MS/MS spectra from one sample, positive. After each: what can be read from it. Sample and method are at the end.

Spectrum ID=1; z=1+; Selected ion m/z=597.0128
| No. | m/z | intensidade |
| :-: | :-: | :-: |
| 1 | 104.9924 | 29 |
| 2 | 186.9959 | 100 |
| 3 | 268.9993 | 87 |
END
Reads as salt cluster ion (C14H21O14Na8+). Estimated probability 0.94. Retention time: 159 s.

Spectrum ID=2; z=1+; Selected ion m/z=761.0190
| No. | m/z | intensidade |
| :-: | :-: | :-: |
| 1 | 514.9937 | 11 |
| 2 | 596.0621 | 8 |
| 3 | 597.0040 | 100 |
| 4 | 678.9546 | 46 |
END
Reads as salt cluster ion (C18H27O18Na10+). A better scan would help confirm this. Estimated probability 0.84. Retention time: 161 s.

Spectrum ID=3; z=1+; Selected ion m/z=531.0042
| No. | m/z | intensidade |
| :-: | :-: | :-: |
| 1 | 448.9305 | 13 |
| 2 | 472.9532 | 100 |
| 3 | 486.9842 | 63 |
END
Likely inorganic or metal-containing ion. Estimated probability 0.80. Retention time: 164 s.

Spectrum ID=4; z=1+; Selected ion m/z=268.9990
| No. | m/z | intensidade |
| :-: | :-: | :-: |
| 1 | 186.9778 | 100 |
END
Reads as salt cluster ion (C6H9O6Na4+). A better scan would help confirm this. Estimated probability 0.94. Retention time: 172 s.

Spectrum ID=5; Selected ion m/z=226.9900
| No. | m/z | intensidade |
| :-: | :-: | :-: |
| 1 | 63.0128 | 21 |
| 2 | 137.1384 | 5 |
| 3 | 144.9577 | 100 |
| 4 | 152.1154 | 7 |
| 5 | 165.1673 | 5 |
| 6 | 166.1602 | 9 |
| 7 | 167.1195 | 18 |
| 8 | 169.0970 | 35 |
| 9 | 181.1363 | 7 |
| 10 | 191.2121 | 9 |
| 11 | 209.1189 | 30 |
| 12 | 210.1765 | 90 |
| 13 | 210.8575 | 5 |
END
Likely inorganic or metal-containing ion. A better scan would help confirm this. Estimated probability 0.67. Retention time: 170 s.

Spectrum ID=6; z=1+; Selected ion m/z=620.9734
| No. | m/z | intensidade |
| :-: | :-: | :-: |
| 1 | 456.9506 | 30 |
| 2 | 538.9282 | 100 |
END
Likely inorganic or metal-containing ion. A better scan would help confirm this. Estimated probability 0.78. Retention time: 170 s.

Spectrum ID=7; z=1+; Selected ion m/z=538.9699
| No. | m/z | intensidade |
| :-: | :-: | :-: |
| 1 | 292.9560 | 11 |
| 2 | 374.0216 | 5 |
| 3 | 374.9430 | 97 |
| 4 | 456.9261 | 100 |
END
Likely inorganic or metal-containing ion. A better scan would help confirm this. Estimated probability 0.78. Retention time: 167 s.

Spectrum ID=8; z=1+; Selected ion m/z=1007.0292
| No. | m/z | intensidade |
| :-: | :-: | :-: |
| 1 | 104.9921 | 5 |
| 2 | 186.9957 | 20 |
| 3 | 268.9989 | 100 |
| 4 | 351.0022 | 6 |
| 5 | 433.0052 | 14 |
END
Reads as salt cluster ion (C24H36O24Na13+). Estimated probability 0.54. Retention time: 164 s.

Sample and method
MS platform: LTQ Velos ETD
Study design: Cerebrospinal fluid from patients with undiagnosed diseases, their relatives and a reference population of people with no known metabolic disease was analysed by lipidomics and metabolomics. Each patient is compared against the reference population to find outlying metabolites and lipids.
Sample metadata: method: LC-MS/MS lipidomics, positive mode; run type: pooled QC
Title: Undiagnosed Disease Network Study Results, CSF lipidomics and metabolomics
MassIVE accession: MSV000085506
